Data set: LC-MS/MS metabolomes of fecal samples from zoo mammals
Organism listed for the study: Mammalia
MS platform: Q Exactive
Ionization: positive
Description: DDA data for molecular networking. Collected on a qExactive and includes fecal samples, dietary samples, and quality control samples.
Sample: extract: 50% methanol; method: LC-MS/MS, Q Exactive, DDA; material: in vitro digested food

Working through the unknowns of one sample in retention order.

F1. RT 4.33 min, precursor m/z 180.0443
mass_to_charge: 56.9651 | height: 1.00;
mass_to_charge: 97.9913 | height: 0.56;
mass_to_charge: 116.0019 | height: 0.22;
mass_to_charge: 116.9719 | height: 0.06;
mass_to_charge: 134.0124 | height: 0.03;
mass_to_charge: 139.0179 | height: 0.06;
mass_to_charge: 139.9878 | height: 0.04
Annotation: Reads as calcium adduct ion (CaC6H10N3O+).

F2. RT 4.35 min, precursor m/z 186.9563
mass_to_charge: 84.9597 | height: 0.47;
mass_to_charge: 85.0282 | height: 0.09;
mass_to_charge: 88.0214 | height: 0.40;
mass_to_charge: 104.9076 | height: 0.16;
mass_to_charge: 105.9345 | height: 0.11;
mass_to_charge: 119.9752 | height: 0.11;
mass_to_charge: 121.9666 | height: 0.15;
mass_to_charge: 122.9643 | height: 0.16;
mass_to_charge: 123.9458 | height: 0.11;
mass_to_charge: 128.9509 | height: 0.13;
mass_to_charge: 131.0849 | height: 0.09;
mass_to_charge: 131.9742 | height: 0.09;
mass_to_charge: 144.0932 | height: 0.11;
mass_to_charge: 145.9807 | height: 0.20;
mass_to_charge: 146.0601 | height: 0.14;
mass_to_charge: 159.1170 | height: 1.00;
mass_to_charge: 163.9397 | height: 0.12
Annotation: Likely inorganic or metal-containing ion. A better scan would help confirm this.

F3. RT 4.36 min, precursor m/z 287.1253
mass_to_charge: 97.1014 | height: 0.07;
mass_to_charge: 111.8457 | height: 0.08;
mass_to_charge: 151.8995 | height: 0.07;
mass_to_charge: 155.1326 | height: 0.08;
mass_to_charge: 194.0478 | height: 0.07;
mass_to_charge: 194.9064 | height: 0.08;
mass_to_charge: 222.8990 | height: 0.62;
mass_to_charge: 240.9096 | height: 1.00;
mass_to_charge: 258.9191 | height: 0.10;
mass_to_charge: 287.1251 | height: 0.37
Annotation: Ion formula C15H20NaO4+; adduct and structure open. Another ion of the same compound would help confirm this. Much of the strong signal is not assigned to this ion.
